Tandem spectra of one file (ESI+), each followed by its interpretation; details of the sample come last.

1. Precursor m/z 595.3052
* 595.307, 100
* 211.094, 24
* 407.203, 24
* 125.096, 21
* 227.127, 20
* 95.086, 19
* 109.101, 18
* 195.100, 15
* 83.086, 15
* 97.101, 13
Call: Low-mass fragments fit 125.096 C8H13O+, 109.101 C8H13+, 97.101 C7H13+, 95.086 C7H11+, 83.086 C6H11+. Retention time: 4.9 min.

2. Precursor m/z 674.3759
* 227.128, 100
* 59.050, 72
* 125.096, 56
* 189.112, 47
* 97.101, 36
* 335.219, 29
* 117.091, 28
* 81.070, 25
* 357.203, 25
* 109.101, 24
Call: Low-mass fragments fit 109.101 C8H13+, 97.101 C7H13+, 81.070 C6H9+, 59.050 C3H7O+. Retention time: 4.9 min.

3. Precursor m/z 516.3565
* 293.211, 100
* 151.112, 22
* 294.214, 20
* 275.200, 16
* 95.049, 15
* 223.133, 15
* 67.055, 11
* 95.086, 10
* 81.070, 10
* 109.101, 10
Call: Low-mass fragments fit 109.101 C8H13+, 95.086 C7H11+, 81.070 C6H9+, 67.055 C5H7+. Retention time: 4.9 min.

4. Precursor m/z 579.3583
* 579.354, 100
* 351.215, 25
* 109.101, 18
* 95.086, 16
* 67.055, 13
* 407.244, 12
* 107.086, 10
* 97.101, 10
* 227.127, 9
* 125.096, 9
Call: Low-mass fragments fit 109.101 C8H13+, 107.086 C8H11+, 97.101 C7H13+, 95.086 C7H11+, 67.055 C5H7+. Retention time: 4.9 min.

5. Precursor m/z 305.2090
* 305.209, 100 <precursor>
* 91.054, 17 <C7H7+>
* 81.070, 11 <C6H9+>
* 95.086, 10 <C7H11+>
* 109.101, 10 <C8H13+>
* 159.117, 9 <C12H15+>
* 287.200, 8 <C17H28NaO2+ (loss of H2O)>
* 121.101, 8 <C9H13+>
* 93.070, 8 <C7H9+>
* 135.117, 7 <C10H15+>
Call: C17H30NaO3+; most likely C17H30O3 as [M+Na]+. No structure assigned. Retention time: 5.0 min.

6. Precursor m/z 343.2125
* 109.101, 100 <C8H13+>
* 133.101, 77 <C10H13+>
* 125.096, 76 <C8H13O+>
* 95.086, 59 <C7H11+>
* 173.118, 55 <C9H17O3+>
* 67.055, 53 <C5H7+>
* 81.070, 49 <C6H9+>
* 151.112, 46 <C10H15O+>
* 155.107, 39 <C9H15O2+>
* 93.070, 38 <C7H9+>
Call: C18H31O6+; most likely C18H30O6 as [M+H]+. No structure assigned. Retention time: 5.0 min.

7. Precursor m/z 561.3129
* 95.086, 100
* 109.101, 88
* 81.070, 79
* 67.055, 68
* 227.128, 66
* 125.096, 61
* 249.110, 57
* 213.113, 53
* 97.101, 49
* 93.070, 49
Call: Ranked ion formulas (unconfirmed): C24H49O14+ (95% of fragment height). The first would be C24H48O14 as [M+H]+. Assuming C24H49O14+: fragment formulas: 227.128 C12H19O4+, 213.113 C11H17O4+, 125.096 C8H13O+, 109.101 C8H13+, 97.101 C7H13+, 95.086 C7H11+, 93.070 C7H9+, 81.070 C6H9+, 67.055 C5H7+. Retention time: 5.0 min.

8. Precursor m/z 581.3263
* 581.328, 100 <precursor>
* 393.225, 24
* 109.101, 21 <C8H13+>
* 125.096, 19 <C8H13O+>
* 195.099, 15 <C9H16NaO3+>
* 97.101, 15 <C7H13+>
* 67.055, 13 <C5H7+>
* 227.128, 12 <C12H19O4+>
* 107.086, 11 <C8H11+>
* 211.094, 10 <C9H16NaO4+>
Call: Ion formula probably C29H50NaO10+. Retention time: 5.0 min.

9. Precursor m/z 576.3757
* 125.096, 100 <C8H13O+>
* 227.128, 95 <C12H19O4+>
* 109.101, 94 <C8H13+>
* 189.112, 81 <C9H17O4+>
* 97.101, 65 <C7H13+>
* 399.238, 58 <C21H35O7+>
* 369.227, 58 <C20H33O6+>
* 67.055, 57 <C5H7+>
* 229.144, 39 <C12H21O4+>
* 173.118, 32 <C9H17O3+>
Call: Ion formula probably C29H54NO10+. Retention time: 5.0 min.

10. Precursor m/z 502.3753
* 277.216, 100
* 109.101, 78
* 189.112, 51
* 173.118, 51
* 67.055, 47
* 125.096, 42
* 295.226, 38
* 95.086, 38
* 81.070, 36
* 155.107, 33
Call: Ranked ion formulas (unconfirmed): C27H52NO7+ (92% of fragment height). Low-mass fragments fit 173.118 C9H17O3+, 109.101 C8H13+, 95.086 C7H11+, 81.070 C6H9+, 67.055 C5H7+. Retention time: 5.0 min.

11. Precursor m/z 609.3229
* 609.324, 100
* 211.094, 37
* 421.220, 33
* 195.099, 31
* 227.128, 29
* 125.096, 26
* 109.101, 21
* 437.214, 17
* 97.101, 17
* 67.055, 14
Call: Low-mass fragments fit 109.101 C8H13+, 97.101 C7H13+, 67.055 C5H7+. Retention time: 5.0 min.

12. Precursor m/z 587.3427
* 227.128, 100 <C12H19O4+>
* 125.096, 79 <C8H13O+>
* 189.112, 63 <C9H17O4+>
* 97.101, 54 <C7H13+>
* 109.101, 44 <C8H13+>
* 399.238, 37 <C21H35O7+>
* 67.055, 32 <C5H7+>
* 415.233, 19 <C21H35O8+>
* 107.086, 19 <C8H11+>
* 83.086, 18 <C6H11+>
Call: Ion formula probably C30H51O11+. Retention time: 5.0 min.

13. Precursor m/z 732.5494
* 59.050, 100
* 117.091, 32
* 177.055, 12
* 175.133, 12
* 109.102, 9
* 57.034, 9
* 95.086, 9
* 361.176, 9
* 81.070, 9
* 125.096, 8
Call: Ranked ion formulas (unconfirmed): C40H79NO8P+ (100% of fragment height). Low-mass fragments fit 125.096 C8H13O+, 109.102 C8H13+, 95.086 C7H11+, 81.070 C6H9+, 59.050 C3H7O+, 57.034 C3H5O+. Retention time: 5.0 min.

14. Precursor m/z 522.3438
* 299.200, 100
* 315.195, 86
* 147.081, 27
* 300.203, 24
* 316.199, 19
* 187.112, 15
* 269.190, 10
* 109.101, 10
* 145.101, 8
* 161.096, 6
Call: Low-mass fragments fit 145.101 C11H13+, 109.101 C8H13+. Retention time: 5.0 min.

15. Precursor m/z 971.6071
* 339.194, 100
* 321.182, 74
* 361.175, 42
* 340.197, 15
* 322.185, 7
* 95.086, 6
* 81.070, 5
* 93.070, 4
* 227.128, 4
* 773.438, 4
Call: Low-mass fragments fit 95.086 C7H11+, 81.070 C6H9+. Retention time: 5.1 min.

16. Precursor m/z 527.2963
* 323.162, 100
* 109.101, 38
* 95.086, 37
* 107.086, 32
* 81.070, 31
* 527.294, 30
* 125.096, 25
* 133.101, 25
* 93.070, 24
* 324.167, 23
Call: Low-mass fragments fit 133.101 C10H13+, 109.101 C8H13+, 107.086 C8H11+, 95.086 C7H11+, 93.070 C7H9+, 81.070 C6H9+. Retention time: 5.1 min.

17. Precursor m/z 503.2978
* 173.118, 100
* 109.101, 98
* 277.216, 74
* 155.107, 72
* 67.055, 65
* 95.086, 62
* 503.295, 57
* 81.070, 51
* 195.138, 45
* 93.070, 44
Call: Low-mass fragments fit 173.118 C9H17O3+, 109.101 C8H13+, 95.086 C7H11+, 93.070 C7H9+, 81.070 C6H9+, 67.055 C5H7+. Retention time: 5.1 min.

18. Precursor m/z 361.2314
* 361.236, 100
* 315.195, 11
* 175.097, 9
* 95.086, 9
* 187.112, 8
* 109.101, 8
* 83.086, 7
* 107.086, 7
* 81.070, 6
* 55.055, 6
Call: Low-mass fragments fit 109.101 C8H13+, 107.086 C8H11+, 95.086 C7H11+, 83.086 C6H11+, 81.070 C6H9+, 55.055 C4H7+. Retention time: 5.1 min.

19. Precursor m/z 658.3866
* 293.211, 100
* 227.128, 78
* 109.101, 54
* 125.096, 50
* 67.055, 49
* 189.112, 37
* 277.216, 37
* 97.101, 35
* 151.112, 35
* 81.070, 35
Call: Ranked ion formulas (unconfirmed): C37H57NO7P+ (100% of fragment height). Low-mass fragments fit 109.101 C8H13+, 97.101 C7H13+, 81.070 C6H9+, 67.055 C5H7+. Retention time: 5.1 min.

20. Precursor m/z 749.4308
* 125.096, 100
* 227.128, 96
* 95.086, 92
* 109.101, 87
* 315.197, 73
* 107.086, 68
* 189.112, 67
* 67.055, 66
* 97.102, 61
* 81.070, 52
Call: Ranked ion formulas (unconfirmed): C37H65O15+ (100% of fragment height). Low-mass fragments fit 125.096 C8H13O+, 109.101 C8H13+, 107.086 C8H11+, 97.102 C7H13+, 95.086 C7H11+, 81.070 C6H9+, 67.055 C5H7+. Retention time: 5.1 min.

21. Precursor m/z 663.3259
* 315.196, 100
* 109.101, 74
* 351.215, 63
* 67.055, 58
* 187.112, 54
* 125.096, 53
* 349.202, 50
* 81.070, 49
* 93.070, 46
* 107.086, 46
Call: Low-mass fragments fit 125.096 C8H13O+, 109.101 C8H13+, 107.086 C8H11+, 93.070 C7H9+, 81.070 C6H9+, 67.055 C5H7+. Retention time: 5.1 min.

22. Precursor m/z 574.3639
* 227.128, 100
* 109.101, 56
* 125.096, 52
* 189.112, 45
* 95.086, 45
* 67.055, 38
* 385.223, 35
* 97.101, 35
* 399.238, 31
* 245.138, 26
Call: Ranked ion formulas (unconfirmed): C35H48N3O4+ (92% of fragment height). Low-mass fragments fit 109.101 C8H13+, 97.101 C7H13+, 95.086 C7H11+, 67.055 C5H7+. Retention time: 5.1 min.

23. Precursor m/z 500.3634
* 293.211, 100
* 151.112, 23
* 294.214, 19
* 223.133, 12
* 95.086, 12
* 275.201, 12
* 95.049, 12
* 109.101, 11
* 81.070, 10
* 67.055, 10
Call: Low-mass fragments fit 151.112 C10H15O+, 109.101 C8H13+, 95.086 C7H11+, 81.070 C6H9+, 67.055 C5H7+. Retention time: 5.1 min.

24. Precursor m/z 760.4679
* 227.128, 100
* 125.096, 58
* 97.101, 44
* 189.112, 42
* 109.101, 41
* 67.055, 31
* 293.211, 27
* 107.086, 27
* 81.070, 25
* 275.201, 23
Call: Low-mass fragments fit 109.101 C8H13+, 107.086 C8H11+, 97.101 C7H13+, 81.070 C6H9+, 67.055 C5H7+. Retention time: 5.1 min.

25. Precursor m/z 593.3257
* 593.328, 100 <precursor>
* 109.101, 54 <C8H13+>
* 67.055, 35 <C5H7+>
* 195.100, 31 <C9H16NaO3+>
* 227.128, 29 <C12H19O4+>
* 125.096, 28 <C8H13O+>
* 95.086, 28 <C7H11+>
* 421.221, 27
* 81.070, 20 <C6H9+>
* 97.101, 20 <C7H13+>
Call: Ion formula probably C30H50NaO10+. Retention time: 5.1 min.

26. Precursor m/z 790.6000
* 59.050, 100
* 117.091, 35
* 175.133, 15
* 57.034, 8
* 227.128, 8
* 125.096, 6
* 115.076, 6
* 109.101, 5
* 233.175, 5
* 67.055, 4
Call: Low-mass fragments fit 115.076 C6H11O2+, 109.101 C8H13+, 59.050 C3H7O+, 57.034 C3H5O+. Retention time: 5.2 min.

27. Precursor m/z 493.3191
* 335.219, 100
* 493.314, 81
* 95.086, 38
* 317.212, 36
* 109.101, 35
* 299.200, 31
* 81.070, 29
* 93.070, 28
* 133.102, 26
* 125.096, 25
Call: Low-mass fragments fit 133.102 C10H13+, 109.101 C8H13+, 95.086 C7H11+, 93.070 C7H9+, 81.070 C6H9+. Retention time: 5.2 min.

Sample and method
Mass spectrometer: Q Exactive
Material: bedding
Run type: medium control
Data set: ONR RatStudy
Repository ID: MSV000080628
